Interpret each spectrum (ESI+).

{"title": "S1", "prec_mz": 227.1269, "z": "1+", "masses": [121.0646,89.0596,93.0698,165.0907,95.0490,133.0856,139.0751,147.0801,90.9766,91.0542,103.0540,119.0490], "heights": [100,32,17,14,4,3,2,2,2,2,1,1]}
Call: Fragment formulas: 121.0646 C8H9O+, 93.0698 C7H9+, 89.0596 C4H9O2+. C12H19O4+; most likely C12H18O4 as [M+H]+. No structure assigned. Elutes at 921 s.
Possible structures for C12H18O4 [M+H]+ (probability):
- 2-[2-(2-phenoxyethoxy)ethoxy]ethanol, OCCOCCOCCOc1ccccc1 0.43
- other 0.57

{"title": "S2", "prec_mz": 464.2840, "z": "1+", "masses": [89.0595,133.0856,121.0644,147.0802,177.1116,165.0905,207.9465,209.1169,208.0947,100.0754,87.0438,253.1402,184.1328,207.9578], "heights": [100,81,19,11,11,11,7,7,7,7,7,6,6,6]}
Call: Fragments with one fitting formula: 133.0856 C6H13O3+, 121.0644 C8H9O+, 100.0754 C5H10NO+, 89.0595 C4H9O2+, 87.0438 C4H7O2+. Possible markers: 133.0856 (polyethylene glycol unit), 89.0595 (polyethylene glycol unit). Formula: undetermined. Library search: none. Elutes at 933 s.

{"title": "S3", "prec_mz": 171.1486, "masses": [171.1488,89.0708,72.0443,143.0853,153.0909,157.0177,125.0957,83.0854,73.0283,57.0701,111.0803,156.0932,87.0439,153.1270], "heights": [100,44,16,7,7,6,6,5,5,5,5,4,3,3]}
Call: Tentatively 3-Cyclohexyl-1,1-dimethylurea, CN(C)C(=O)NC1CCCCC1 or a related isomer (C9H18N2O, [M+H]+). Elutes at 941 s.
Possible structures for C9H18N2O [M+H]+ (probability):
- 3-Cyclohexyl-1,1-dimethylurea, CN(C)C(=O)NC1CCCCC1 0.28
- other 0.72

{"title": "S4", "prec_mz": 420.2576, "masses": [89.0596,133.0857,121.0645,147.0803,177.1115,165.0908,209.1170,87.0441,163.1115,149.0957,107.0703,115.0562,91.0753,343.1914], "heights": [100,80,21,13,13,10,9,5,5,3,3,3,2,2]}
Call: Main product ions: 133.0857 C6H13O3+, 121.0645 C8H9O+, 89.0596 C4H9O2+. Likely OCCOCCOCCOCCOCCOCCOCCOc1ccccc1 (C20H34O8, [M+NH4]+). Elutes at 923 s.
Possible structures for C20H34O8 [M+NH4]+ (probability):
- OCCOCCOCCOCCOCCOCCOCCOc1ccccc1 0.75
- other 0.25

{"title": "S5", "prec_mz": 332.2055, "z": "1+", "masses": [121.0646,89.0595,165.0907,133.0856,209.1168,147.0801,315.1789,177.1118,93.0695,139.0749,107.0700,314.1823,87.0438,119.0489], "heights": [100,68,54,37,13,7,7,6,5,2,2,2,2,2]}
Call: Likely 2-[2-[2-[2-(2-phenoxyethoxy)ethoxy]ethoxy]ethoxy]ethanol, OCCOCCOCCOCCOCCOc1ccccc1 (C16H26O6, [M+NH4]+). Class: Phenol ethers. Elutes at 934 s.
Possible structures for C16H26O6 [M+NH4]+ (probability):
- 2-[2-[2-[2-(2-phenoxyethoxy)ethoxy]ethoxy]ethoxy]ethanol, OCCOCCOCCOCCOCCOc1ccccc1 0.76
- other 0.24

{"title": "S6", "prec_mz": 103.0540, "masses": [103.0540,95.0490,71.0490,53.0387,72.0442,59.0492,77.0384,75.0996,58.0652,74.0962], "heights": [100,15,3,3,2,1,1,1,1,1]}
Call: Ion formula C8H7+; adduct and structure open. This ion alone may not settle the call. Elutes at 925 s.

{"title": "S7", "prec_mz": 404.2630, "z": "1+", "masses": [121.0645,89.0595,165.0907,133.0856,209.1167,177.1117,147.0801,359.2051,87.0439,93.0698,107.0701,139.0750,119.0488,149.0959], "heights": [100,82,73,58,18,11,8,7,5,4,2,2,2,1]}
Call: C20H38NO7+; most likely C20H34O7 as [M+NH4]+. No structure assigned. Elutes at 931 s.
Possible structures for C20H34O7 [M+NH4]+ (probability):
- CCOCCOCCOCCOCCOCCOCCOc1ccccc1 0.20
- other 0.80

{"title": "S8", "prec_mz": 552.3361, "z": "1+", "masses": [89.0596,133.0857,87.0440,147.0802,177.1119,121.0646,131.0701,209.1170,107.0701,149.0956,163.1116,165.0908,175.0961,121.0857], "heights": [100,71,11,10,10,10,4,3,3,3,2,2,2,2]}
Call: Tentative composition C24H51NNaO11+. This ion alone may not settle the call. Elutes at 938 s.

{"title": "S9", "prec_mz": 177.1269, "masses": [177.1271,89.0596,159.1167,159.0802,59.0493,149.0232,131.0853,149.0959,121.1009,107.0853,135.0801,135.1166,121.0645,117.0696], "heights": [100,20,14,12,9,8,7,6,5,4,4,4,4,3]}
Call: Losses from the precursor: H2O to 159.1167, C2H4 to 149.0959, C3H6 to 135.0801, C2H6O to 131.0853. Main product ions: 159.1167 C12H15+, 131.0853 C10H11+, 59.0493 C3H7O+. Ion formula C12H17O+; adduct and structure open. Elutes at 928 s.

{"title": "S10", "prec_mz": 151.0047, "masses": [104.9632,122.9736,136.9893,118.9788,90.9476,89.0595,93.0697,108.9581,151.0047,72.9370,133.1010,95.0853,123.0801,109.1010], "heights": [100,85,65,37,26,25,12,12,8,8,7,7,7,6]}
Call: Reads as inorganic or metal-containing ion. Elutes at 932 s.

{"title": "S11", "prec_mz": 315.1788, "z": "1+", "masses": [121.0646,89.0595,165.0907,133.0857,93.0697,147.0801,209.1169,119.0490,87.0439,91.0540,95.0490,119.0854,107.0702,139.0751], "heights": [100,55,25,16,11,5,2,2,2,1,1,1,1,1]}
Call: Fragments: 121.0646 C8H9O+, 89.0595 C4H9O2+. Tentatively 2-[2-[2-[2-(2-phenoxyethoxy)ethoxy]ethoxy]ethoxy]ethanol, OCCOCCOCCOCCOCCOc1ccccc1 or a related isomer (C16H26O6, [M+H]+). Elutes at 933 s.
Possible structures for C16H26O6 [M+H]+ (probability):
- 2-[2-[2-[2-(2-phenoxyethoxy)ethoxy]ethoxy]ethoxy]ethanol, OCCOCCOCCOCCOCCOc1ccccc1 0.42
- other 0.58

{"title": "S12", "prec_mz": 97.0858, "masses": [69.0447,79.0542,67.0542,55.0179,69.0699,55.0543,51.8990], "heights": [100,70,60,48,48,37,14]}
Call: Formula: undetermined. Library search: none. Elutes at 927 s.

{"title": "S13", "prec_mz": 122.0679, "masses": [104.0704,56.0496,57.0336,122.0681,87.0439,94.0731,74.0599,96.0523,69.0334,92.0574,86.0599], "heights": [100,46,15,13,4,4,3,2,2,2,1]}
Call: Tentative composition C8H9O+. The selected precursor is its M+1 isotope peak. Elutes at 927 s.

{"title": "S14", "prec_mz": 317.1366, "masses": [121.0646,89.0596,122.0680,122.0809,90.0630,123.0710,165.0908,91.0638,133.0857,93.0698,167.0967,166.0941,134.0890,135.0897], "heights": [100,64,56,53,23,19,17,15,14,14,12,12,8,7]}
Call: Fragments with one fitting formula: 133.0857 C6H13O3+, 122.0809 C4H12NO3+, 121.0646 C8H9O+, 93.0698 C7H9+, 89.0596 C4H9O2+. Possible markers: 89.0596 (polyethylene glycol unit). Formula: undetermined. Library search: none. Elutes at 919 s.

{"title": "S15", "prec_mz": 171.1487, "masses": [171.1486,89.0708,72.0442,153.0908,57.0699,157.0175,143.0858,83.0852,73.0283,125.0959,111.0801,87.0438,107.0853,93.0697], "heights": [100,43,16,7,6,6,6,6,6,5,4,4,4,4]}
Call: Tentatively 3-Cyclohexyl-1,1-dimethylurea, CN(C)C(=O)NC1CCCCC1 or a related isomer (C9H18N2O, [M+H]+). Elutes at 919 s.
Possible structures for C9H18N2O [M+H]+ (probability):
- 3-Cyclohexyl-1,1-dimethylurea, CN(C)C(=O)NC1CCCCC1 0.29
- other 0.71

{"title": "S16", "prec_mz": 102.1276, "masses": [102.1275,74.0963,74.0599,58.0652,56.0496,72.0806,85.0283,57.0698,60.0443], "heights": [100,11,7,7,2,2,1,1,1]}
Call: Losses from the precursor: C2H4 to 74.0963. Fragment formulas: 74.0963 C4H12N+, 72.0806 C4H10N+, 58.0652 C3H8N+, 57.0698 C4H9+. Tentatively Triethylamine, CCN(CC)CC (C6H15N, [M+H]+). Class: Organonitrogen compounds. Elutes at 932 s.
Possible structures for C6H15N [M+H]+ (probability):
- Triethylamine, CCN(CC)CC 0.56
- other 0.44

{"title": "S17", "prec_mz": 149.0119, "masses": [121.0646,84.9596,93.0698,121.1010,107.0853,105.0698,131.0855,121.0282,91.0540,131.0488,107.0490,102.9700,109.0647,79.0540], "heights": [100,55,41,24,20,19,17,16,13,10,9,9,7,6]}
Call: Formula: undetermined. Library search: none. Elutes at 929 s.

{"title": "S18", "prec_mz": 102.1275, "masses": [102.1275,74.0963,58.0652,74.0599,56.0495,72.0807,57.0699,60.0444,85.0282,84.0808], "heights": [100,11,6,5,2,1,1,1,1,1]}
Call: Losses from the precursor: C2H4 to 74.0963. Tentatively Triethylamine, CCN(CC)CC (C6H15N, [M+H]+). Elutes at 921 s.
Possible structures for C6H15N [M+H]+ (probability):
- Triethylamine, CCN(CC)CC 0.56
- other 0.44

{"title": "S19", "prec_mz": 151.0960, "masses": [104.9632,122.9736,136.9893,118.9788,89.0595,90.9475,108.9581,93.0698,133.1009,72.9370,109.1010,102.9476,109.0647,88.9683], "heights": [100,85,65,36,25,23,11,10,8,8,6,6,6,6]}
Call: C6H15O4+; most likely C6H14O4 as [M+H]+. No structure assigned. Some main peaks are unassigned, so the spectrum may be mixed. Elutes at 934 s.

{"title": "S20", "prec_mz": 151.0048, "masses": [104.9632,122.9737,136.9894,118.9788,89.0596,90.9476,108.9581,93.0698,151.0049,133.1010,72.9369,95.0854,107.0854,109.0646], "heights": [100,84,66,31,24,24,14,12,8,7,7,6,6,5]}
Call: Reads as inorganic or metal-containing ion. Elutes at 920 s.

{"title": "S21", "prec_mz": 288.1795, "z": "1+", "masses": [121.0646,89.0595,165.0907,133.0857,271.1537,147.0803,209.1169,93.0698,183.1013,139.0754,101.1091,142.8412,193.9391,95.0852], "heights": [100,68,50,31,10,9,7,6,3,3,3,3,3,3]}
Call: Fragments: 271.1537 C14H23O5+, 133.0857 C6H13O3+, 121.0646 C8H9O+, 89.0595 C4H9O2+. Likely 2-[2-[2-(2-phenoxyethoxy)ethoxy]ethoxy]ethanol, OCCOCCOCCOCCOc1ccccc1 (C14H22O5, [M+NH4]+). Class: Phenol ethers. Elutes at 939 s.
Possible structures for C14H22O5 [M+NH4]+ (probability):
- 2-[2-[2-(2-phenoxyethoxy)ethoxy]ethoxy]ethanol, OCCOCCOCCOCCOc1ccccc1 0.75
- other 0.25

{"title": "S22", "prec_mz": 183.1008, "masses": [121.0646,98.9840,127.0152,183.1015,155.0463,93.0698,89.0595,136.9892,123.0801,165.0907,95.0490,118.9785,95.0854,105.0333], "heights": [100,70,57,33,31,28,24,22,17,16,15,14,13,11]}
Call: Losses from the precursor: H2O to 165.0907, C2H4O2 to 123.0801. Fragment formulas: 121.0646 C8H9O+, 93.0698 C7H9+. C10H15O3+; most likely C10H14O3 as [M+H]+. No structure assigned. Elutes at 934 s.
Possible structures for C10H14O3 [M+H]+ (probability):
- 2-(2-phenoxyethoxy)ethanol, OCCOCCOc1ccccc1 0.22
- other 0.78

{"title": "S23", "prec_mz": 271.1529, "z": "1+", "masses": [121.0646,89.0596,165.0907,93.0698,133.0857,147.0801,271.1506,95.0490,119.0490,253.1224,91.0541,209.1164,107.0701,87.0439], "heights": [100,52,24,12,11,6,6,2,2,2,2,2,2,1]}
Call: Likely 2-[2-[2-(2-phenoxyethoxy)ethoxy]ethoxy]ethanol, OCCOCCOCCOCCOc1ccccc1 (C14H22O5, [M+H]+). Class: Phenol ethers. Elutes at 937 s.
Possible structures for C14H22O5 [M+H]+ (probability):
- 2-[2-[2-(2-phenoxyethoxy)ethoxy]ethoxy]ethanol, OCCOCCOCCOCCOc1ccccc1 0.77
- other 0.23

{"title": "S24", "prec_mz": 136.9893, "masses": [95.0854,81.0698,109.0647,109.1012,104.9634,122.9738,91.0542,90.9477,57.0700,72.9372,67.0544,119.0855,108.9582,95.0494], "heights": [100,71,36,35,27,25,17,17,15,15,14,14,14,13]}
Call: Reads as iron adduct ion (FeC2H9O3+). A better scan would help confirm this. Elutes at 936 s.

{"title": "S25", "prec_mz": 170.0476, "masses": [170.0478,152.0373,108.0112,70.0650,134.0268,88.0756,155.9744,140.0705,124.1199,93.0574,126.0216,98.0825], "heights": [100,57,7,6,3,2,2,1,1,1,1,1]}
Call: Losses from the precursor: H2O to 152.0373. Fragments: 152.0373 C4H10NO3S+, 134.0268 C4H8NO2S+, 108.0112 C2H6NO2S+, 70.0650 C4H8N+. Tentatively 2-(2-hydroxyethylamino)ethanesulfonic acid, O=S(=O)(O)CCNCCO (C4H11NO4S, [M+H]+). Class: Organic sulfonic acids and derivatives. Elutes at 925 s.
Possible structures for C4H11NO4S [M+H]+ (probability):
- 2-(2-hydroxyethylamino)ethanesulfonic acid, O=S(=O)(O)CCNCCO 0.58
- other 0.42

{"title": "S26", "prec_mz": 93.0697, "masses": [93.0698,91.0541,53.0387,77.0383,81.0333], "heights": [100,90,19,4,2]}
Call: Ion formula C7H9+; adduct and structure open. Elutes at 930 s.

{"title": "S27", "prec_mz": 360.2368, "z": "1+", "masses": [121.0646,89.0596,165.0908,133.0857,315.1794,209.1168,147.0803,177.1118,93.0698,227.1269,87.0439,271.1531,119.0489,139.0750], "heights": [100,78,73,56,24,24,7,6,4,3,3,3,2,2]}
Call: Losses from the precursor: C2H7N to 315.1794. Fragment formulas: 165.0908 C10H13O2+, 121.0646 C8H9O+, 89.0596 C4H9O2+. Tentatively CCOCCOCCOCCOCCOCCOc1ccccc1 or a related isomer (C18H30O6, [M+NH4]+). Elutes at 920 s.
Possible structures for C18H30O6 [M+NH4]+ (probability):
- CCOCCOCCOCCOCCOCCOc1ccccc1 0.30
- CCc1ccccc1OCCOCCOCCOCCOCCO 0.05
- other 0.65

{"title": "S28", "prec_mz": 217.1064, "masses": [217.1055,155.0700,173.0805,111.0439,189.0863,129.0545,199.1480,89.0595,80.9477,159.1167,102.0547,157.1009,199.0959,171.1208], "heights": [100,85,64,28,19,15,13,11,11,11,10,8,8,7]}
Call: Tentative composition C10H17O5+. A better scan would help confirm this. Elutes at 941 s.

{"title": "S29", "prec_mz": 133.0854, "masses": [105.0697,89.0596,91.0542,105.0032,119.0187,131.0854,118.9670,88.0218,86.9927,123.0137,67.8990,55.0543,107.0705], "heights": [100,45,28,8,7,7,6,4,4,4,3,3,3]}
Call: Tentative composition C6H13O3+. This ion alone may not settle the call. Elutes at 922 s.

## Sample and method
MS platform: Q Exactive HF
Study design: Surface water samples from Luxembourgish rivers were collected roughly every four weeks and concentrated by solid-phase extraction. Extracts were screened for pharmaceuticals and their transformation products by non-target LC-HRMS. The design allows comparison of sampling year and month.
Setting: river, Luxembourg monitoring
Method: LC-HRMS Q Exactive HF, positive mode
Material: river surface water
Extract: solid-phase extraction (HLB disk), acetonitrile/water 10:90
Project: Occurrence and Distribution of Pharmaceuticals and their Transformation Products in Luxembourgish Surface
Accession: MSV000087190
